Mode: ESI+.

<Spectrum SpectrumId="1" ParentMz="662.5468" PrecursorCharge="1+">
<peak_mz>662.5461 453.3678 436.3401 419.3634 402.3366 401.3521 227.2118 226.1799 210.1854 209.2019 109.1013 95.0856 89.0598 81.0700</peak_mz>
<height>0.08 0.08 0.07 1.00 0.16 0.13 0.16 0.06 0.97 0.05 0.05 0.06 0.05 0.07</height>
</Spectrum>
Formula candidates: C39H72N3O5+ 0.21. Fragments with one fitting formula: 109.1013 C8H13+, 95.0856 C7H11+, 89.0598 C4H9O2+, 81.0700 C6H9+. tR 10.4 min.

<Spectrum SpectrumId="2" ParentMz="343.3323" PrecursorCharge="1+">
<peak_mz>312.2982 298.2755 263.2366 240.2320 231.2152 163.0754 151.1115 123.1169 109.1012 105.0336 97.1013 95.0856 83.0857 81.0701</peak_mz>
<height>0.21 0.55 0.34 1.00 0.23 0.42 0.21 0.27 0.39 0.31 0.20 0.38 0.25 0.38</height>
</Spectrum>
Precursor loses C2H7N to 298.2755. Fragments with one fitting formula: 123.1169 C9H15+, 109.1012 C8H13+, 97.1013 C7H13+, 95.0856 C7H11+, 83.0857 C6H11+, 81.0701 C6H9+. tR 10.5 min.

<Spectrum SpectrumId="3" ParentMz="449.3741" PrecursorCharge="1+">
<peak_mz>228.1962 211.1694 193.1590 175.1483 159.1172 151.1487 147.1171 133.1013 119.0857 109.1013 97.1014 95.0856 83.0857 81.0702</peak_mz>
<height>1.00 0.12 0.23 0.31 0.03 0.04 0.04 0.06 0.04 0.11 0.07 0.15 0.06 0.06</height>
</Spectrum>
Formula candidates: C27H49N2O3+ 0.87. If right, neutral C27H48N2O3, [M+H]+. Assuming C27H49N2O3+: main product ions: 228.1962 C13H26NO2+, 211.1694 C13H23O2+, 193.1590 C13H21O+, 175.1483 C13H19+, 109.1013 C8H13+, 97.1014 C7H13+, 95.0856 C7H11+, 83.0857 C6H11+, 81.0702 C6H9+. tR 10.8 min.

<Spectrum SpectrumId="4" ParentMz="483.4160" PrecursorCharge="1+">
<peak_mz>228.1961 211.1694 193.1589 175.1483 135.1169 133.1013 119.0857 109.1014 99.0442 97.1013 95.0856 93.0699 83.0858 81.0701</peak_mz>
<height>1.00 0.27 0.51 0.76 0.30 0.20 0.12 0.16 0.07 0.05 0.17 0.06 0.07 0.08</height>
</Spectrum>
Formula candidates: C28H55N2O4+ 0.87. Assuming C28H55N2O4+: assigned ions: 228.1961 C13H26NO2+, 211.1694 C13H23O2+, 193.1589 C13H21O+, 175.1483 C13H19+, 135.1169 C10H15+, 119.0857 C9H11+, 109.1014 C8H13+, 99.0442 C5H7O2+, 97.1013 C7H13+, 95.0856 C7H11+, 93.0699 C7H9+, 83.0858 C6H11+, 81.0701 C6H9+. tR 10.6 min.

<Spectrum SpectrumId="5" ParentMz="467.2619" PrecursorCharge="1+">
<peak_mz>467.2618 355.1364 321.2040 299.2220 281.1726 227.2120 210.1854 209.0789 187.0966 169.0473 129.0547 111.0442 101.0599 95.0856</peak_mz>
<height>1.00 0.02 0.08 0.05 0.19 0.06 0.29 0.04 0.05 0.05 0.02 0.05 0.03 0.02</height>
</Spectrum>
Ion formula probably C23H40NaO8+. This ion alone may not settle the call. tR 10.4 min.
Annotated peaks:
95.0856 C7H11+
101.0599 C5H9O2+
111.0442 C6H7O2+
129.0547 C6H9O3+
169.0473 C6H10NaO4+
187.0966 C9H15O4+
209.0789 C9H14NaO4+
281.1726 C14H26NaO4+
299.2220 C17H31O4+
321.2040 C17H30NaO4+
355.1364 C15H24NaO8+
467.2618 precursor

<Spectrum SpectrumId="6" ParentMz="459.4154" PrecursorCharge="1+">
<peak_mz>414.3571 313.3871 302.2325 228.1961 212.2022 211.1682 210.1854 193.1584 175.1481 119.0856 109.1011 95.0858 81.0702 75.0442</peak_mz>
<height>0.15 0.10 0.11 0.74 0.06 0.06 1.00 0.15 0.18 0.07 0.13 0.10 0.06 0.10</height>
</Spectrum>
Formula candidates: C26H55N2O4+ 0.51. Assuming C26H55N2O4+: main product ions: 414.3571 C24H48NO4+, 302.2325 C16H32NO4+, 228.1961 C13H26NO2+, 210.1854 C13H24NO+, 193.1584 C13H21O+, 175.1481 C13H19+, 119.0856 C9H11+, 109.1011 C8H13+, 95.0858 C7H11+, 81.0702 C6H9+, 75.0442 C3H7O2+. Precursor loses C2H7N to 414.3571. tR 11.1 min.

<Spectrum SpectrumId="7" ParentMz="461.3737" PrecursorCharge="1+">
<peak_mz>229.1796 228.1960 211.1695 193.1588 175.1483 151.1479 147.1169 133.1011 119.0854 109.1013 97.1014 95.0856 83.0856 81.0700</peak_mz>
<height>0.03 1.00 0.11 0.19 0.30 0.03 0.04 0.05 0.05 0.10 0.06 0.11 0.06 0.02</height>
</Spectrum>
Ion formula probably C28H49N2O3+. tR 11.1 min.
Annotated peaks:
83.0856 C6H11+
95.0856 C7H11+
97.1014 C7H13+
109.1013 C8H13+
119.0854 C9H11+
175.1483 C13H19+
193.1588 C13H21O+
211.1695 C13H23O2+
228.1960 C13H26NO2+

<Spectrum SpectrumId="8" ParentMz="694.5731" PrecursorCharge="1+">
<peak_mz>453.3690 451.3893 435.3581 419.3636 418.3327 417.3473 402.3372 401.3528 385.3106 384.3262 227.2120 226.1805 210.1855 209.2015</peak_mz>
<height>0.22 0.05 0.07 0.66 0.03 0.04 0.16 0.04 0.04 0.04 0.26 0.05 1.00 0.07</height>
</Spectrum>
Formula candidates: C40H76N3O6+ 0.31. tR 10.5 min.

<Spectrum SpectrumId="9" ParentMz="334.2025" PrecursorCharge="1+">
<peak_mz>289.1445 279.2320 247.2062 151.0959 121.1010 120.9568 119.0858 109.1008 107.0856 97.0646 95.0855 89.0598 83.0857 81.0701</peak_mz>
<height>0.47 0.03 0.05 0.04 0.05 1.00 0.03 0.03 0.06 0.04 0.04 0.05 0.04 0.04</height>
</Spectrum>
Precursor loses C2H7N to 289.1445. Fragments with one fitting formula: 121.1010 C9H13+, 107.0856 C8H11+, 89.0598 C4H9O2+. tR 10.5 min.

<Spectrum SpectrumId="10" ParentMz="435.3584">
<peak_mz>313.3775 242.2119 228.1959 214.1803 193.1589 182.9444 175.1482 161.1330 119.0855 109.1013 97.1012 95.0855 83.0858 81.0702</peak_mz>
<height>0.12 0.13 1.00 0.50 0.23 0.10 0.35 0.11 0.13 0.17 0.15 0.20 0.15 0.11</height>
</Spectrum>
Ion formula probably C26H47N2O3+. tR 10.7 min.
Annotated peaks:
81.0702 C6H9+
83.0858 C6H11+
95.0855 C7H11+
97.1012 C7H13+
109.1013 C8H13+
119.0855 C9H11+
161.1330 C12H17+
175.1482 C13H19+
193.1589 C13H21O+
214.1803 C12H24NO2+
228.1959 C13H26NO2+
242.2119 C14H28NO2+
Chance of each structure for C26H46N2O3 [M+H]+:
CCC1C(O)C2C3CCC(C(C)CCNC(N)=O)C3(C)CCC2C2(C)CCC(O)CC12, p=0.17
other, p=0.83

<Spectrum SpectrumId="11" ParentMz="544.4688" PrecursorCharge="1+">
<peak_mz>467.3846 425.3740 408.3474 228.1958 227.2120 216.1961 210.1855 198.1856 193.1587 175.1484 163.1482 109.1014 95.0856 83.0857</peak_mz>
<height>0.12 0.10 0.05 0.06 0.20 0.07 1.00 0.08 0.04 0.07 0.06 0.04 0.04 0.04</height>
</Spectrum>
Formula candidates: C30H62N3O5+ 0.29. Fragments with one fitting formula: 163.1482 C12H19+. tR 10.3 min.

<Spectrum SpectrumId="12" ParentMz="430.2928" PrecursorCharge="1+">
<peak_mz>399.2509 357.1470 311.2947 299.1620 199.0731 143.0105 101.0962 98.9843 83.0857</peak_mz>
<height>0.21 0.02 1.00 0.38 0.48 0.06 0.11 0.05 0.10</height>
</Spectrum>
Ion formula probably C24H41NNaO4+. This ion alone may not settle the call. tR 10.3 min.
Annotated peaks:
83.0857 C6H11+
101.0962 C6H13O+
143.0105 C7H4NaO2+
199.0731 C11H12NaO2+
299.1620 C17H24NaO3+
311.2947 C20H39O2+
399.2509 C23H36NaO4+

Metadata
Source given for the study: Ocean Environmental Samples
Mass spectrometer: Q Exactive
Method: Q Exactive
Project: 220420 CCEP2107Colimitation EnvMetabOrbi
